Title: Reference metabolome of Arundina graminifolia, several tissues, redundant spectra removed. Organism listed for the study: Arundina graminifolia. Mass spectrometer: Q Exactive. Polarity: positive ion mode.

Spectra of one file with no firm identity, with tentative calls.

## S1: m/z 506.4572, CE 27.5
tall (> 50 %): 234.222 [C16H28N+]. medium (10–50 %): 252.232 [C16H30NO+], 222.222 [C15H28N+], 94.066 [C6H8N+], 81.071 [C6H9+], 79.055 [C6H7+], 67.055 [C5H7+]. short (≤ 10 %): 506.458 [C32H60NO3+ (precursor)], 488.446 [C32H58NO2+], 272.259 [C16H34NO2+], 217.195 [C16H25+], 205.195 [C15H25+], 133.101, 121.102 [C9H13+], 119.086 [C9H11+], 109.102 [C8H13+], 107.086 [C8H11+], 105.070 [C8H9+], 96.081 [C6H10N+], 95.086 [C7H11+], 95.074, 93.071 [C7H9+], 91.055 [C7H7+], 83.086 [C6H11+], 82.066 [C5H8N+], 69.071 [C5H9+], 56.050 [C3H6N+], 55.055 [C4H7+].
What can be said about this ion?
A weak lead: Cer 32:3;O2, C32H59NO3, [M+H]+. Estimated probability 0.55.

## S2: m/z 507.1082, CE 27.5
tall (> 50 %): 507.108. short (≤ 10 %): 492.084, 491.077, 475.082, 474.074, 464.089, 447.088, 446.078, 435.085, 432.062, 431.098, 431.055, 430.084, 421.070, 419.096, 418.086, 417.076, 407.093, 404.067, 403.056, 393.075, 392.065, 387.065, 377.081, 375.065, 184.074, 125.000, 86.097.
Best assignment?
Neutral losses: CH4O to 475.082, C2H4O2 to 447.088. Low-mass fragments fit 86.097 C5H12N+. No confident formula. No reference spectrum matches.

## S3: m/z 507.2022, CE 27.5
tall (> 50 %): 151.075 [C9H11O2+], 137.060 [C8H9O2+]. medium (10–50 %): 335.128 [C21H19O4+], 323.128 [C20H19O4+], 321.113 [C20H17O4+], 291.101 [C19H15O3+], 259.098 [C15H15O4+], 199.075 [C13H11O2+], 175.076 [C11H11O2+], 149.060 [C9H9O2+], 119.049 [C8H7O+], 91.055 [C7H7+]. short (≤ 10 %): 489.194 [C29H29O7+], 459.183, 418.141, 347.127, 303.102 [C20H15O3+], 285.113 [C17H17O4+], 277.086 [C18H13O3+], 263.107 [C18H15O2+], 248.084, 231.081 [C17H11O+], 187.076 [C12H11O2+], 151.039 [C8H7O3+], 131.049 [C9H7O+], 122.037, 107.049 [C7H7O+], 94.042.
What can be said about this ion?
Ion C29H31O8+, likely [M+H]+ of C29H30O8; structure open. Estimated probability 0.78.

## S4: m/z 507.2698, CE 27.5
tall (> 50 %): 195.003 [C3H9NaO6P+]. medium (10–50 %): 507.270 [C22H45NaO9P+ (precursor)], 313.274 [C19H37O3+], 71.086 [C5H11+], 57.071 [C4H9+]. short (≤ 10 %): 176.993, 174.985, 156.975, 125.096, 123.117, 121.101, 115.037, 109.101 [C8H13+], 107.086, 105.071, 97.102, 95.086 [C7H11+], 93.070, 91.055, 89.060, 85.102 [C6H13+], 83.086, 81.071 [C6H9+], 79.055, 69.071, 67.055 [C5H7+], 57.034 [C3H5O+], 55.055.
Which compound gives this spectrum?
Probably LPG 16:0, C22H45O9P, as [M+Na]+. Estimated probability 0.86.

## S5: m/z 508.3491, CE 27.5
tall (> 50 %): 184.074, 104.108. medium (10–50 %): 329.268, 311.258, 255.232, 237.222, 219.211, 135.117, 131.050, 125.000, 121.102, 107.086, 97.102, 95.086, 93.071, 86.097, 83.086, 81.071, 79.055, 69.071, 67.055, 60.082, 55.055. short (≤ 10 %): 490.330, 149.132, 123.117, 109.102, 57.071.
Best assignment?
Low-mass fragments fit 149.132 C11H17+, 135.117 C10H15+, 123.117 C9H15+, 121.102 C9H13+, 109.102 C8H13+, 107.086 C8H11+, 104.108 C5H14NO+, 97.102 C7H13+, 95.086 C7H11+, 86.097 C5H12N+, 81.071 C6H9+. No confident formula. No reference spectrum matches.

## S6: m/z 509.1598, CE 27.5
tall (> 50 %): 509.160 [C31H25O7+ (precursor)], 463.155 [C30H23O5+]. medium (10–50 %): 491.149 [C31H23O6+], 481.165 [C30H25O6+], 448.132 [C29H20O5+•], 447.126, 445.146 [C30H21O4+], 433.104, 432.140, 431.129 [C29H19O4+], 417.108, 405.112 [C27H17O4+], 387.102 [C27H15O3+], 279.065 [C17H11O4+], 177.091 [C11H13O2+], 127.039 [C6H7O3+], 91.055 [C7H7+]. short (≤ 10 %): 473.135, 435.165, 430.120 [C29H18O4+•], 421.146, 416.103, 402.130, 401.121, 388.109, 377.118 [C26H17O3+], 359.106, 251.071 [C16H11O3+].
Which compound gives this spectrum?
Best ion formula, uncertain: C31H25O7+. Estimated probability 0.86.

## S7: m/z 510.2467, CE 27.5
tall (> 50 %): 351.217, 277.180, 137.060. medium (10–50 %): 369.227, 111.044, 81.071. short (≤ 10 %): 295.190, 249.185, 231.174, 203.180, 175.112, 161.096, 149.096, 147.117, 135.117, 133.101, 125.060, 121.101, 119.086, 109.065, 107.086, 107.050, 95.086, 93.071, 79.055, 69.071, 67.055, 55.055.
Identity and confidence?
Neutral losses: C2H8NO4P to 369.227. Ranked ion formulas (unconfirmed): C22H41NO10P+ (score 0.53, explains 96%); C27H37NNaO7+ (score 0.20, explains 94%). Under C22H41NO10P+: main product ions: 369.227 C20H33O6+, 351.217 C20H31O5+, 295.190 C17H27O4+, 277.180 C17H25O3+, 249.185 C16H25O2+, 231.174 C16H23O+, 203.180 C15H23+, 175.112 C12H15O+, 161.096 C11H13O+, 149.096 C10H13O+, 147.117 C11H15+, 137.060 C8H9O2+, 135.117 C10H15+, 133.101 C10H13+, 125.060 C7H9O2+, 111.044 C6H7O2+, 109.065 C7H9O+, 107.086 C8H11+, 95.086 C7H11+, 93.071 C7H9+, 81.071 C6H9+, 79.055 C6H7+, 67.055 C5H7+. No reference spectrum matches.

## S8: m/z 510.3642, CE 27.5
tall (> 50 %): 401.290 [C22H41O6+], 383.279 [C22H39O5+], 239.237 [C16H31O+], 95.086 [C7H11+], 71.086 [C5H11+], 57.071 [C4H9+]. medium (10–50 %): 184.073 [C9H12O4+•], 145.049 [C6H9O4+], 127.039 [C6H7O3+], 123.117 [C9H15+], 109.102 [C8H13+], 109.029 [C6H5O2+], 104.107, 97.102 [C7H13+], 97.029 [C5H5O2+], 86.097, 85.102 [C6H13+], 85.029 [C4H5O2+], 83.086 [C6H11+], 81.071 [C6H9+], 81.034 [C5H5O+], 69.071 [C5H9+], 69.034 [C4H5O+], 67.055 [C5H7+], 55.055 [C4H7+]. short (≤ 10 %): 313.272, 257.248 [C16H33O2+], 99.044 [C5H7O2+].
What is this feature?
[M+NH4]+ of C25H48O9; a weak lead is CCCCCCCCCCCCCCCC(=O)OCC1OC(OCC(O)CO)C(O)C(O)C1O or something close to it. Estimated probability 0.51.
Chance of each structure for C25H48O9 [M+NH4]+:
- CCCCCCCCCCCCCCCC(=O)OCC1OC(OCC(O)CO)C(O)C(O)C1O, p=0.23
- none of these, p=0.77

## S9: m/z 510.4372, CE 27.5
tall (> 50 %): 89.060. medium (10–50 %): 493.413 [C27H57O7+], 283.175 [C12H27O7+], 177.113, 133.086, 85.102 [C6H13+], 71.086 [C5H11+], 57.071 [C4H9+]. short (≤ 10 %): 395.893, 361.258, 343.321, 299.295, 239.149, 211.242, 195.122, 180.861, 125.133, 117.091, 109.102, 97.102 [C7H13+], 95.086 [C7H11+], 91.054, 83.086 [C6H11+], 81.071 [C6H9+], 73.065 [C4H9O+], 69.071 [C5H9+], 67.055, 55.055.
What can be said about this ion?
[M+NH4]+ of C27H56O7; a weak lead is CCCCCCCCCCCCCCCOCCOCCOCCOCCOCCOCCO or something close to it. Likely class: Organooxygen compounds. Estimated probability 0.64.
Chance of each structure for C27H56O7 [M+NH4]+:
- CCCCCCCCCCCCCCCOCCOCCOCCOCCOCCOCCO, p=0.64
- none of these, p=0.36

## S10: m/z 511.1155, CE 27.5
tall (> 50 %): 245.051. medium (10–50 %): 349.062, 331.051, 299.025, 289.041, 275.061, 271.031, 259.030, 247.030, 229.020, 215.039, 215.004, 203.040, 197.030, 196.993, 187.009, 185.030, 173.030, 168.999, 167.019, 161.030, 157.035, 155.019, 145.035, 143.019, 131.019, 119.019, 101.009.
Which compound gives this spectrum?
Neutral losses: C12H20O10 to 187.009. No confident formula. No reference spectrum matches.

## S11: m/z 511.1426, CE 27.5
tall (> 50 %): 331.100 [C12H20NaO9+]. medium (10–50 %): 511.142 [C21H28NaO13+ (precursor)], 203.032 [C9H8NaO4+]. short (≤ 10 %): 332.103, 295.060, 187.060, 185.042, 169.048, 129.102, 127.039, 107.049, 86.097, 85.029, 81.034, 72.081, 71.050, 70.066, 69.034, 57.034.
Identity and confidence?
Best ion formula, uncertain: C21H28NaO13+. Estimated probability 0.85.
Chance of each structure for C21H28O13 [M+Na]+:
- CC1OC(OCC2OC(Oc3cc(C=CC(=O)O)ccc3O)C(O)C(O)C2O)C(O)C(O)C1O, p=0.16
- CC1OC(OC2C(CO)OC(Oc3ccc(C=CC(=O)O)cc3O)C(O)C2O)C(O)C(O)C1O, p=0.04
- none of these, p=0.80

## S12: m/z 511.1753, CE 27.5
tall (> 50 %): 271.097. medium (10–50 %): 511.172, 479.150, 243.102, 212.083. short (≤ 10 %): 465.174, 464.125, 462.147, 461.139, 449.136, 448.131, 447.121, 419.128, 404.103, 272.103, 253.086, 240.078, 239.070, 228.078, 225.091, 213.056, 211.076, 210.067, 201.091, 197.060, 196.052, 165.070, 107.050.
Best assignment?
Likely metal adduct ion. Estimated probability 0.52.

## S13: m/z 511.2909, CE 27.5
tall (> 50 %): 275.201 [C18H27O2+], 105.070 [C8H9+], 91.055 [C7H7+], 81.071 [C6H9+]. medium (10–50 %): 349.238 [C21H33O4+], 179.143 [C12H19O+], 147.117 [C11H15+], 145.102 [C11H13+], 133.101 [C10H13+], 131.086 [C10H11+], 127.039 [C6H7O3+], 119.086 [C9H11+], 117.070 [C9H9+], 107.086 [C8H11+], 107.050 [C7H7O+], 97.065 [C6H9O+], 97.029 [C5H5O2+], 95.086 [C7H11+], 93.071 [C7H9+], 85.029 [C4H5O2+], 81.034 [C5H5O+], 79.055 [C6H7+], 73.029 [C3H5O2+], 69.071 [C5H9+], 69.034 [C4H5O+], 67.055 [C5H7+], 61.029 [C2H5O2+], 55.055 [C4H7+].
What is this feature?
Best ion formula, uncertain: C27H43O9+. Estimated probability 0.81.

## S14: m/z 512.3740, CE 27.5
tall (> 50 %): 512.374 [C32H50NO4+ (precursor)]. medium (10–50 %): 435.327 [C30H43O2+], 283.263 [C18H35O2+], 256.264 [C16H34NO+], 83.050 [C5H7O+], 58.066. short (≤ 10 %): 453.337 [C30H45O3+], 149.096 [C10H13O+], 133.101 [C10H13+], 123.081 [C8H11O+], 121.102 [C9H13+], 119.086 [C9H11+], 109.102 [C8H13+], 107.086 [C8H11+], 105.070 [C8H9+], 102.092, 100.076, 95.086 [C7H11+], 93.070 [C7H9+], 89.060, 88.076, 81.071 [C6H9+], 71.086 [C5H11+], 70.066, 69.071 [C5H9+], 67.055 [C5H7+], 57.071 [C4H9+], 55.055 [C4H7+].
Identity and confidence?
Best ion formula, uncertain: C32H50NO4+. Estimated probability 0.78.

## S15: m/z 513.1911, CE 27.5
tall (> 50 %): 271.097 [C16H15O4+]. medium (10–50 %): 513.190 [C31H29O7+ (precursor)], 243.102 [C15H15O3+]. short (≤ 10 %): 495.180 [C31H27O6+], 481.165, 467.189, 464.163, 463.155, 449.138, 421.144, 272.102, 253.086 [C16H13O3+], 242.094, 241.086 [C15H13O3+], 228.078, 227.071, 225.091 [C15H13O2+], 213.091, 213.055, 212.083 [C14H12O2+•], 211.075 [C14H11O2+], 210.067, 201.091, 197.060 [C13H9O2+], 194.073, 183.081, 181.065, 165.070.
Annotation?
Ion C31H29O7+, likely [M+H]+ of C31H28O7; structure open. Estimated probability 0.75.

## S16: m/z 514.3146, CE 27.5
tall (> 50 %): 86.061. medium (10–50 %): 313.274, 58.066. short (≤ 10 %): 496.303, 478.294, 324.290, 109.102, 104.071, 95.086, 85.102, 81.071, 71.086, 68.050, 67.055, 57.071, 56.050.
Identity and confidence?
Ranked ion formulas (unconfirmed): C23H49NO9P+ (score 0.73, explains 65%); C28H45NNaO6+ (score 0.20, explains 65%). The first would be C23H48NO9P as [M+H]+. Under C23H49NO9P+: main product ions: 313.274 C19H37O3+, 104.071 C4H10NO2+, 86.061 C4H8NO+, 58.066 C3H8N+, 56.050 C3H6N+. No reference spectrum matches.

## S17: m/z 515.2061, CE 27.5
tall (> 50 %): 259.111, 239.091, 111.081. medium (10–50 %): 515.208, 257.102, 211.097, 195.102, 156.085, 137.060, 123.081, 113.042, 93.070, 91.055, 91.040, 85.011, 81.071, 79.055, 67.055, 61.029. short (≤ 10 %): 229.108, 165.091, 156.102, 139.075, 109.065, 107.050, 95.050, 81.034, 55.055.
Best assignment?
Low-mass fragments fit 156.102 C8H14NO2+, 123.081 C8H11O+, 111.081 C7H11O+, 109.065 C7H9O+, 107.050 C7H7O+, 95.050 C6H7O+, 93.070 C7H9+, 91.055 C7H7+, 91.040 C3H7O3+, 81.034 C5H5O+, 79.055 C6H7+. Ranked ion formulas (unconfirmed): C23H35N2O9S+ (score 0.45, explains 83%). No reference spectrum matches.

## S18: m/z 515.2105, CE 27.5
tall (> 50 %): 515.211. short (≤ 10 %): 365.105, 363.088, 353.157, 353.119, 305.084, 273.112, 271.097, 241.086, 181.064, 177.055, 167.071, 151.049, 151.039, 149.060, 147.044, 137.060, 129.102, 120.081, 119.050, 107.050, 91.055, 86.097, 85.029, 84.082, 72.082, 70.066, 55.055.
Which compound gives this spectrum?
Low-mass fragments fit 167.071 C9H11O3+, 129.102 C6H13N2O+, 120.081 C8H10N+, 107.050 C7H7O+, 91.055 C7H7+, 85.029 C4H5O2+, 84.082 C5H10N+, 55.055 C4H7+. No confident formula. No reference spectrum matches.

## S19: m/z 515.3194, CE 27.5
tall (> 50 %): 515.319 [C31H47O4S+ (precursor)]. short (≤ 10 %): 339.291, 265.254 [C18H33O+], 135.116 [C10H15+], 121.101 [C9H13+], 113.024 [C5H5O3+], 107.086 [C8H11+], 105.071 [C8H9+], 97.101 [C7H13+], 95.086 [C7H11+], 85.029 [C4H5O2+], 83.086 [C6H11+], 81.071 [C6H9+], 79.055 [C6H7+], 69.070 [C5H9+], 67.055 [C5H7+], 57.071 [C4H9+], 55.055 [C4H7+].
Best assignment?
Best ion formula, uncertain: C31H47O4S+. Estimated probability 0.51.
